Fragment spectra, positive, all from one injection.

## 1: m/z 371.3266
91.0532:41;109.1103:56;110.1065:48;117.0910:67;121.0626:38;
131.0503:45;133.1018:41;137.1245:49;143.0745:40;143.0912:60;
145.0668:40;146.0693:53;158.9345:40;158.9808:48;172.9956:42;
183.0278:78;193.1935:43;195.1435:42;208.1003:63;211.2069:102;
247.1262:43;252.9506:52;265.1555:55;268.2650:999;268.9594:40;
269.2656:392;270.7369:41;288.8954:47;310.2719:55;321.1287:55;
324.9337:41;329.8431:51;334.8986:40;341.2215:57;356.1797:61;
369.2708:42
Tentative composition C21H43N2O3+. A better scan would help confirm this. Confidence 0.76. RT 361 s.
Assigned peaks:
- 91.0532: C7H7+
- 117.0910: C6H13O2+
- 131.0503: C9H7O+
- 133.1018: C10H13+
- 193.1935: C14H25+ loss of C7H18N2O3
- 211.2069: C14H27O+ loss of C7H16N2O2
- 268.2650: C17H34NO+ loss of C4H9NO2
- 310.2719: C19H36NO2+ loss of C2H7NO

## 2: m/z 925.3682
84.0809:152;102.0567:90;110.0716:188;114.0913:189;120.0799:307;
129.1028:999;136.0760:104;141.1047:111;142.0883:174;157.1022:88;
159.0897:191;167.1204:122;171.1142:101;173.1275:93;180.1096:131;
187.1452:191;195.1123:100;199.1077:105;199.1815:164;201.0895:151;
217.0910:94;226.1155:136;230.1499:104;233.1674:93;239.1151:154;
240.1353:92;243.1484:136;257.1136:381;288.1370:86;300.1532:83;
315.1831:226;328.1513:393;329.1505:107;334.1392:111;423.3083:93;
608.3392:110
Small ions: 157.1022 C12H13+, 102.0567 C4H8NO2+, 84.0809 C5H10N+. Often a marker: 84.0809 (lysine or pipecolate immonium); isomers are possible. RT 281 s.

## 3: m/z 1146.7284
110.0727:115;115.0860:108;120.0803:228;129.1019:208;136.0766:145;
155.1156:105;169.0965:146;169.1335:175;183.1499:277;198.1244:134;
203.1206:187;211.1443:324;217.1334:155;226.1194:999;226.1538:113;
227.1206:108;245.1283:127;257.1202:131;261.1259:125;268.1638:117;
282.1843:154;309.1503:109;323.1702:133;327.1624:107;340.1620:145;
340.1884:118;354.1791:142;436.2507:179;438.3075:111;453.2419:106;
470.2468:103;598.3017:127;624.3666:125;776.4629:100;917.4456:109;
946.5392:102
Small ions: 115.0860 C5H11N2O+. RT 300 s.

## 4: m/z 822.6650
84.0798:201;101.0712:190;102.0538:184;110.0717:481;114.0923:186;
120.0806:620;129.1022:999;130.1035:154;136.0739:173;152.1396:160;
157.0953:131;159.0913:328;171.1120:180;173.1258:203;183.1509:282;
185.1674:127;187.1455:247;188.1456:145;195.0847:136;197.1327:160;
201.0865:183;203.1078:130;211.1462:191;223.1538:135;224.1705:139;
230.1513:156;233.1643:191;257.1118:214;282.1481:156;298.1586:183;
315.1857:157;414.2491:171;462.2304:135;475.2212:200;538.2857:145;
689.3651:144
Small ions: 102.0538 C4H8NO2+, 101.0712 C4H9N2O+, 84.0798 C5H10N+. Often a marker: 84.0798 (lysine or pipecolate immonium); isomers are possible. RT 284 s.

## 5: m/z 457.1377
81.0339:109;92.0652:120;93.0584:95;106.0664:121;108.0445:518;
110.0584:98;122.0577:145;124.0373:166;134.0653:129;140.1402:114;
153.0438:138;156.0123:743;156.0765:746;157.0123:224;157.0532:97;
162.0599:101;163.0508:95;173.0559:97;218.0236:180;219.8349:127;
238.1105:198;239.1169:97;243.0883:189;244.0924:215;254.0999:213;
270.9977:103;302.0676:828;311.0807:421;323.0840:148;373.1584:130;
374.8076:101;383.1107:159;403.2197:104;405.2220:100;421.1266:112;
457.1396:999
Likely formula C18H24N4O8S ([M+H]+, ion C18H25N4O8S+). Likely class: Benzene and substituted derivatives. A better scan would help confirm this. Confidence 0.87. RT 229 s.
Assigned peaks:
- 81.0339: C5H5O+
- 106.0664: C7H8N+
- 108.0445: C6H6NO+
- 134.0653: C5H12NOS+
- 156.0123: C6H6NO2S+
- 156.0765: C6H10N3O2+
- 157.0532: C5H9N4S+
- 162.0599: C6H12NO2S+
- 163.0508: C8H7N2O2+
- 173.0559: C6H9N2O4+
- 238.1105: C9H20NO4S+
- 323.0840: C13H15N4O4S+ loss of C5H10O4
- 457.1396: precursor
Structure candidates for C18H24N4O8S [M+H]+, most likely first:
- COc1cc(NS(=O)(=O)c2ccc(NC3OC(C)C(O)C(O)C3O)cc2)nc(OC)n1 (in silico) (0.17)
- something else (0.83)

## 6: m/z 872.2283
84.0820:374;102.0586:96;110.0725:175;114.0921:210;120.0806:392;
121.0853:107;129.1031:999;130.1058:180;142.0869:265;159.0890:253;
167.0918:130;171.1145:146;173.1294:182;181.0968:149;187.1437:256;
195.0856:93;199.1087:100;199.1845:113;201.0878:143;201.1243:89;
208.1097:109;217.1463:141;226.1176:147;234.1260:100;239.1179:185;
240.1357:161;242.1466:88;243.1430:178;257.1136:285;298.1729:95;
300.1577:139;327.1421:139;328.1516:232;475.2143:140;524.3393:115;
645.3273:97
Small ions: 84.0820 C5H10N+. Often a marker: 84.0820 (lysine or pipecolate immonium); isomers are possible. RT 281 s.

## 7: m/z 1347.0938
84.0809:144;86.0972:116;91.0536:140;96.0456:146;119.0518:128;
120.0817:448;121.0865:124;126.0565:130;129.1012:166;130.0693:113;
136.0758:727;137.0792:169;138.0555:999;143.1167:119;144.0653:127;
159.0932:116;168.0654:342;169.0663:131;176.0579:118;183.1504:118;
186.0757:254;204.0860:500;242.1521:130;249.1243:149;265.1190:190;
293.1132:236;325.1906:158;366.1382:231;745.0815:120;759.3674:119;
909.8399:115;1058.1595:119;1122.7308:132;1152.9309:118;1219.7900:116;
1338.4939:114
Small ions: 126.0565 C6H8NO2+, 120.0817 C8H10N+, 86.0972 C5H12N+, 84.0809 C5H10N+. Often a marker: 120.0817 (phenylalanine immonium); isomers are possible. RT 276 s.

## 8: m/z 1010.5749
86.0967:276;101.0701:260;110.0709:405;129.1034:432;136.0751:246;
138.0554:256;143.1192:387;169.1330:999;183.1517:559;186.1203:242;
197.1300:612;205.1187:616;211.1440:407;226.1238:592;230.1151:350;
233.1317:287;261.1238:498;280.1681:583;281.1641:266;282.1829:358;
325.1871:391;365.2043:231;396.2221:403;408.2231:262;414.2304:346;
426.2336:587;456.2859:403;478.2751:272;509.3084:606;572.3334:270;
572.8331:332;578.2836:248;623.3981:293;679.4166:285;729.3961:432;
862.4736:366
Small ions: 101.0701 C4H9N2O+, 86.0967 C5H12N+. Often a marker: 86.0967 (leucine or isoleucine immonium); isomers are possible. RT 274 s.

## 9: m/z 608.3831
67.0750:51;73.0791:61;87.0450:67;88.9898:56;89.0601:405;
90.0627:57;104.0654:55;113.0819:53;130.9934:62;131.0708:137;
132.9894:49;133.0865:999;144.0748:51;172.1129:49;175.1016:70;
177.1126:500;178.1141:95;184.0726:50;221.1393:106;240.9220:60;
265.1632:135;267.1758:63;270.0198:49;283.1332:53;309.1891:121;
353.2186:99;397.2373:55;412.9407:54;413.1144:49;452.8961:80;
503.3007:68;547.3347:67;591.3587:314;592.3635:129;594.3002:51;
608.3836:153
Likely HO-PEG13-OH, OCCOCCOCCOCCOCCOCCOCCOCCOCCOCCOCCOCCOCCO (C26H54O14, [M+NH4]+). Confidence 0.82. RT 209 s.
Assigned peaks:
- 87.0450: C4H7O2+
- 89.0601: C4H9O2+
- 131.0708: C6H11O3+
- 133.0865: C6H13O3+
- 172.1129: C12H14N+
- 177.1126: C8H17O4+
- 221.1393: C10H21O5+
- 265.1632: C12H25O6+
- 267.1758: C19H23O+
- 283.1332: C18H19O3+
- 309.1891: C14H29O7+
- 547.3347: C24H51O13+ loss of C2H7NO
- 591.3587: C26H55O14+ loss of NH3
- 608.3836: precursor
Structure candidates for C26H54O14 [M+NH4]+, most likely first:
- HO-PEG13-OH, OCCOCCOCCOCCOCCOCCOCCOCCOCCOCCOCCOCCOCCO (0.82)
- something else (0.18)

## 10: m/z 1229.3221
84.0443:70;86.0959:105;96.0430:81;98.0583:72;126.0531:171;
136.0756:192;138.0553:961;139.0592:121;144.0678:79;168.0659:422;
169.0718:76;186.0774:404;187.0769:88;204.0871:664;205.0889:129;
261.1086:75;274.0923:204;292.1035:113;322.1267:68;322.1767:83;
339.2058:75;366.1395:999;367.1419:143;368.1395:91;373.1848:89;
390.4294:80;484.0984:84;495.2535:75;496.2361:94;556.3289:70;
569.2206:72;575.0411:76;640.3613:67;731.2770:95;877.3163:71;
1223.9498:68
Small ions: 86.0959 C5H12N+. RT 267 s.

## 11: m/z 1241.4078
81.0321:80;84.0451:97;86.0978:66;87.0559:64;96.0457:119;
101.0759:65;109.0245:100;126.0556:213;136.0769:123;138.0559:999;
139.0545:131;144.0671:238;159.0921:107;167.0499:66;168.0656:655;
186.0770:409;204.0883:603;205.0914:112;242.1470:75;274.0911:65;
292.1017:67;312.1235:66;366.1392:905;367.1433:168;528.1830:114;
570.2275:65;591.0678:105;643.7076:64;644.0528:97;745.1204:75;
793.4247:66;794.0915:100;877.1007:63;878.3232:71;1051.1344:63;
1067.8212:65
Small ions: 87.0559 C3H7N2O+, 86.0978 C5H12N+, 84.0451 C4H6NO+. RT 268 s.

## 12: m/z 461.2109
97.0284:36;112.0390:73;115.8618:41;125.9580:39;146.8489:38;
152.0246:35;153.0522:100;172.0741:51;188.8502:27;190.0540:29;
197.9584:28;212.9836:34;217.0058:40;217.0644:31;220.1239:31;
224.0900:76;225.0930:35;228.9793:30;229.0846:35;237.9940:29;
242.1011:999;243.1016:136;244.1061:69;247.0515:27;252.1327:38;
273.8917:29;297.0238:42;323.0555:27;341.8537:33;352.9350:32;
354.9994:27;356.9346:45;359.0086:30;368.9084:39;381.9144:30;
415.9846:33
Likely pantothenic acid, CC(C)(CO)C(O)C(=O)NCCC(=O)O (C9H17NO5, [2M+Na]+). This ion alone may not settle the call. Confidence 0.79. RT 50 s.
Assigned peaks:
- 112.0390: C5H6NO2+
- 217.0058: C4H6N2NaO7+

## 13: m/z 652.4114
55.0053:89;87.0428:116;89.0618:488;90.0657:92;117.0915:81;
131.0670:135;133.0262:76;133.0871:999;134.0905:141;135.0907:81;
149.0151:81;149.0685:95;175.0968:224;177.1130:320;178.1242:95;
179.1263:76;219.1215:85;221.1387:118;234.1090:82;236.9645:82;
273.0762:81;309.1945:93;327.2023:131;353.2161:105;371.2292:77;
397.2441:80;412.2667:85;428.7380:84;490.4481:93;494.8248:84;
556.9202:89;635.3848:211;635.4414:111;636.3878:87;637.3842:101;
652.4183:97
Likely HO-PEG14-OH, OCCOCCOCCOCCOCCOCCOCCOCCOCCOCCOCCOCCOCCOCCO (C28H58O15, [M+NH4]+). Likely class: Organooxygen compounds. Confidence 0.80. RT 213 s.
Assigned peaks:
- 87.0428: C4H7O2+
- 117.0915: C6H13O2+
- 133.0871: C6H13O3+
- 175.0968: C8H15O4+
- 177.1130: C8H17O4+
- 178.1242: C11H16NO+
- 219.1215: C10H19O5+
- 221.1387: C10H21O5+
- 273.0762: C15H13O5+
- 327.2023: C14H31O8+
- 353.2161: C16H33O8+
- 371.2292: C16H35O9+
- 635.3848: C28H59O15+ loss of NH3
- 652.4183: precursor
Structure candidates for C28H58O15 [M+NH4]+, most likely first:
- HO-PEG14-OH, OCCOCCOCCOCCOCCOCCOCCOCCOCCOCCOCCOCCOCCOCCO (0.80)
- something else (0.20)

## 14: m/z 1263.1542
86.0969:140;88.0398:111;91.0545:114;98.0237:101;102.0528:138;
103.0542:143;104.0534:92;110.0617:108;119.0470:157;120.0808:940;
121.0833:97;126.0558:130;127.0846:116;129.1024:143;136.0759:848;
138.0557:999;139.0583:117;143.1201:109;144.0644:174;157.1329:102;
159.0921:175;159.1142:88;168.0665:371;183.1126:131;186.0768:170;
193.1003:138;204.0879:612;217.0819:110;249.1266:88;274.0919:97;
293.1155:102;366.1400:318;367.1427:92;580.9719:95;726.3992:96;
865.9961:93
Small ions: 110.0617 C6H8NO+, 88.0398 C3H6NO2+, 86.0969 C5H12N+. RT 272 s.

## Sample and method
Species: Homo sapiens
MS platform: maXis
Sample: material: breast milk; method: RPLC positive mode, maXis impact HD
Title: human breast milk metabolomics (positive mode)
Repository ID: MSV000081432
